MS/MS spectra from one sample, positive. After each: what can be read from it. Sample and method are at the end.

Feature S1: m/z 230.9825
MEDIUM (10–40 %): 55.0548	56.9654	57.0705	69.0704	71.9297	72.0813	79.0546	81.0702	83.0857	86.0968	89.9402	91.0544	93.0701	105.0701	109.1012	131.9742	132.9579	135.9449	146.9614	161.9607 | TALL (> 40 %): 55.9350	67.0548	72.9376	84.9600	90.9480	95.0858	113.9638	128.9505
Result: Likely iron adduct ion: FeC6H9NO5+. This scan alone may not settle the call. RT = 6.9 min

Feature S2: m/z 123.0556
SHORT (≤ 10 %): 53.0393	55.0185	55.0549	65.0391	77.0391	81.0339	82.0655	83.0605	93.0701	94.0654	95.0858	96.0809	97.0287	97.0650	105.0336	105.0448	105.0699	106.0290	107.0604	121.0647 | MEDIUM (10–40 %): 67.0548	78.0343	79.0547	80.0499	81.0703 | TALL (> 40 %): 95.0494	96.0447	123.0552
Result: Ion formula C6H7N2O+; adduct and structure open. RT = 7.1 min

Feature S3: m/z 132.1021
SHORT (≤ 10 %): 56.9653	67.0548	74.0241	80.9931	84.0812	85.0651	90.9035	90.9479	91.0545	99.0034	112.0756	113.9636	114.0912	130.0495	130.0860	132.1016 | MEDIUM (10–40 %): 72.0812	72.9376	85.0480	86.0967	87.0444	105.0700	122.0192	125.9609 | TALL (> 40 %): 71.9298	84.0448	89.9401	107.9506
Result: Likely formula C6H13NO2 ([M+H]+, ion C6H14NO2+). Some main peaks are unassigned, so the spectrum may be mixed. RT = 7.1 min

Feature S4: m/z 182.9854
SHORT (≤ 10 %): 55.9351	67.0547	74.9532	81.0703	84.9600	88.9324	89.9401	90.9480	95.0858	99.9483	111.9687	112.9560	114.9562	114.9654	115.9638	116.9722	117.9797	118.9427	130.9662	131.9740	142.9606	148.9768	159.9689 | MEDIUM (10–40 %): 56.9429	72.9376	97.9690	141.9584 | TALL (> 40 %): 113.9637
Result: Likely inorganic or metal-containing ion. RT = 7.1 min

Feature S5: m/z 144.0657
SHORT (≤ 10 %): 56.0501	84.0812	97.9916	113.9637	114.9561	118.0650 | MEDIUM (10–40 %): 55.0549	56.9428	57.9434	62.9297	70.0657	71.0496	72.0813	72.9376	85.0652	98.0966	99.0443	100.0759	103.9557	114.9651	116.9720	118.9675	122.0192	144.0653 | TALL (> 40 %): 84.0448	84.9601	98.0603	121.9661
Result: Likely formula C6H9NO3 ([M+H]+, ion C6H10NO3+). Some main peaks are unassigned, so the spectrum may be mixed. RT = 7.0 min

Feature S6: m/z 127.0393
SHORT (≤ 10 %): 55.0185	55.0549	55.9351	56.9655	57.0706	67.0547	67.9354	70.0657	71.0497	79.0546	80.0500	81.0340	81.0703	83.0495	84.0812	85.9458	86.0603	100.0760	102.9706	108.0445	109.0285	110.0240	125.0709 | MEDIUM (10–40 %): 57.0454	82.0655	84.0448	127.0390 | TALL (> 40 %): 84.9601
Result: Tentative composition C6H7O3+. Another ion of the same compound would help confirm this. Some main peaks are unassigned, so the spectrum may be mixed. RT = 6.9 min

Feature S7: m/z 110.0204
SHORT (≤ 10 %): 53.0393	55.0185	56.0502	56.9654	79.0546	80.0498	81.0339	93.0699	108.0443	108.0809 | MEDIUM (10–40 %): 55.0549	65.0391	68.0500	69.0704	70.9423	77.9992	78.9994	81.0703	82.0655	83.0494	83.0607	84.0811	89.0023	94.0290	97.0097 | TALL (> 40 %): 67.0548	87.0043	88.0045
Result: By mass alone: 65.0391 C5H5+, 55.0185 C3H3O+. RT = 7.1 min

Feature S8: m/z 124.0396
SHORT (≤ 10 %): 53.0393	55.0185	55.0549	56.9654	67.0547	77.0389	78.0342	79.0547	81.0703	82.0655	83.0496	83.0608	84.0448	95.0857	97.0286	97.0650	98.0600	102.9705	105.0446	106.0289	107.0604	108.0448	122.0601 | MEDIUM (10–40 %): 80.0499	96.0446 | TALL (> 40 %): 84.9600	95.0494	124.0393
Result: Ion formula C6H6NO2+; adduct and structure open. RT = 7.0 min

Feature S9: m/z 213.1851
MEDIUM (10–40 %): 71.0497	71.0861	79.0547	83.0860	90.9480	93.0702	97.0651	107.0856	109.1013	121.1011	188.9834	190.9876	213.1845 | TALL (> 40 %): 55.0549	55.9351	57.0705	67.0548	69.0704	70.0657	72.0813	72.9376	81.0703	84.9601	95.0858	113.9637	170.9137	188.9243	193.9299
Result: By mass alone: 109.1013 C8H13+, 97.0651 C6H9O+, 95.0858 C7H11+, 83.0860 C6H11+, 81.0703 C6H9+, 71.0861 C5H11+, 71.0497 C4H7O+, 69.0704 C5H9+, 67.0548 C5H7+, 57.0705 C4H9+, 55.0549 C4H7+. RT = 6.9 min

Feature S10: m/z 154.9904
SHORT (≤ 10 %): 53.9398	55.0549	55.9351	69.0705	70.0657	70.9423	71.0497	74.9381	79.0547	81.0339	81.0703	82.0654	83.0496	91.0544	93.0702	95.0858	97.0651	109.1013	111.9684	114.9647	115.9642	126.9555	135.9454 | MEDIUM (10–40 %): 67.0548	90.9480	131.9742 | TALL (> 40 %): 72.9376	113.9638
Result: Likely iron adduct ion: FeC4H7N2O+. RT = 6.9 min

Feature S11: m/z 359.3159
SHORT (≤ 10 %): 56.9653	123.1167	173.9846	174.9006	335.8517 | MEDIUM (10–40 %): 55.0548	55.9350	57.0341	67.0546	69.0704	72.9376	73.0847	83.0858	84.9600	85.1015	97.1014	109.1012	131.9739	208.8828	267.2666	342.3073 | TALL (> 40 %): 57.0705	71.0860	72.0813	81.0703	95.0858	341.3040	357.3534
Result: Ion formula C21H43O4+; adduct and structure open. Likely class: Glycerolipids. RT = 7.1 min.
Assigned peaks: 55.0548: C4H7+; 57.0341: C3H5O+; 57.0705: C4H9+; 67.0546: C5H7+; 69.0704: C5H9+; 71.0860: C5H11+; 81.0703: C6H9+; 83.0858: C6H11+; 85.1015: C6H13+; 95.0858: C7H11+; 97.1014: C7H13+; 109.1012: C8H13+; 123.1167: C9H15+

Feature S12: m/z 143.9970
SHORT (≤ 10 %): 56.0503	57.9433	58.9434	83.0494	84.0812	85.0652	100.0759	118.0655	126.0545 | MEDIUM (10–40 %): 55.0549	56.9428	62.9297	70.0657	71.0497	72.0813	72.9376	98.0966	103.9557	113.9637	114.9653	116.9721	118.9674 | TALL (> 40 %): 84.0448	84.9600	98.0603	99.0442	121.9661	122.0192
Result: Likely inorganic or metal-containing ion. This scan alone may not settle the call. RT = 7.1 min

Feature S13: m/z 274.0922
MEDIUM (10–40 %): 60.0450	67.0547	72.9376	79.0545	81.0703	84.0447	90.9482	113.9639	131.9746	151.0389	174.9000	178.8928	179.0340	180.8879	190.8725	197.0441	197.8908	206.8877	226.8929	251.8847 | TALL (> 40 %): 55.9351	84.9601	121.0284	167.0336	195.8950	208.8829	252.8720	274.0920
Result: Tentatively 5-N-Acetyl-2-deoxy-2,3-didehydro-neuraminic acid, CC(=O)NC1C(O)C=C(C(=O)O)OC1C(O)C(O)CO or a related isomer (C11H17NO8, [M+H-H2O]+). Some main peaks are unassigned, so the spectrum may be mixed. RT = 6.9 min

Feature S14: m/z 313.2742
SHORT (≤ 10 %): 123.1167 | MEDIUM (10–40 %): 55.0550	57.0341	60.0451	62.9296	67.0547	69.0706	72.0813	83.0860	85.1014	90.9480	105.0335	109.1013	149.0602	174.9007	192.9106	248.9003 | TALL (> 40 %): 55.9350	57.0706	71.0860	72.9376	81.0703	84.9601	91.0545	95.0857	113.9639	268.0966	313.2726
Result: A weak lead: MG 16:0, C19H38O4, [M+H-H2O]+. RT = 7.0 min.
Assigned peaks: 55.0550: C4H7+; 57.0341: C3H5O+; 57.0706: C4H9+; 67.0547: C5H7+; 69.0706: C5H9+; 71.0860: C5H11+; 81.0703: C6H9+; 83.0860: C6H11+; 85.1014: C6H13+; 91.0545: C7H7+; 95.0857: C7H11+; 109.1013: C8H13+; 123.1167: C9H15+; 313.2726: precursor

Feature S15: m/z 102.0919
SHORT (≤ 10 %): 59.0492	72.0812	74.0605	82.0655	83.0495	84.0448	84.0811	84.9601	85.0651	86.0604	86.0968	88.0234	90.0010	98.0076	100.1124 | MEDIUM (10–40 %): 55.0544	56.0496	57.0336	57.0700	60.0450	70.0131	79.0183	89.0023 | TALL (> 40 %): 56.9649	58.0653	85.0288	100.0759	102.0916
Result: Ion formula C5H12NO+; adduct and structure open. RT = 6.9 min

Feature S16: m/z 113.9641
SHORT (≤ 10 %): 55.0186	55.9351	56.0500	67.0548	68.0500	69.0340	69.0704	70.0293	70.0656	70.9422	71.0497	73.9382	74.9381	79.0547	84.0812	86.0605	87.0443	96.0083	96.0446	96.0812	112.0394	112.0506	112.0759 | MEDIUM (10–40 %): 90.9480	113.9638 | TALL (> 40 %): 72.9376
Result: Likely iron adduct ion: FeC2H4NO+. This scan alone may not settle the call. RT = 7.0 min

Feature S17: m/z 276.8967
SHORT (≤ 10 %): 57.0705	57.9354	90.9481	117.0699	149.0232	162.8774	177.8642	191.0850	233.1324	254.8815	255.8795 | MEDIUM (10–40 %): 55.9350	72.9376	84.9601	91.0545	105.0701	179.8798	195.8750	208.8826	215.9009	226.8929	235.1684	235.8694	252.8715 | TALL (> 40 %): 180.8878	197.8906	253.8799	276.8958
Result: Likely inorganic or metal-containing ion. RT = 6.9 min

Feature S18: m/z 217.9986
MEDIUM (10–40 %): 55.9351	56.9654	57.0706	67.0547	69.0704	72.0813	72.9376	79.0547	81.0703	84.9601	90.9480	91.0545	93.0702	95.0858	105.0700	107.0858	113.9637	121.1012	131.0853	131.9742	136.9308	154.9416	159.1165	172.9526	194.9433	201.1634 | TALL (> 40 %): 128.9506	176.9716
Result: Likely inorganic or metal-containing ion. RT = 6.9 min

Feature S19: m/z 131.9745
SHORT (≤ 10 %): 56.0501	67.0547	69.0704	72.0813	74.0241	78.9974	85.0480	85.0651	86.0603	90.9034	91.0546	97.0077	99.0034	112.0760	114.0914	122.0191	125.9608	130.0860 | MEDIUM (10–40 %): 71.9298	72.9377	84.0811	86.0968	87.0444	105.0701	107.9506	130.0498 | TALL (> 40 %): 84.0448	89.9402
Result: Unassigned. RT = 7.0 min

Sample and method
Mass spectrometer: Q Exactive Plus
Study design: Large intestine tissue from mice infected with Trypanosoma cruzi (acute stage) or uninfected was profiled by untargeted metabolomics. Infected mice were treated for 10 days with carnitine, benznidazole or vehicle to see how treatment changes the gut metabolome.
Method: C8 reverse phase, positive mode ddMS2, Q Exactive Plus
Run type: standard
Project: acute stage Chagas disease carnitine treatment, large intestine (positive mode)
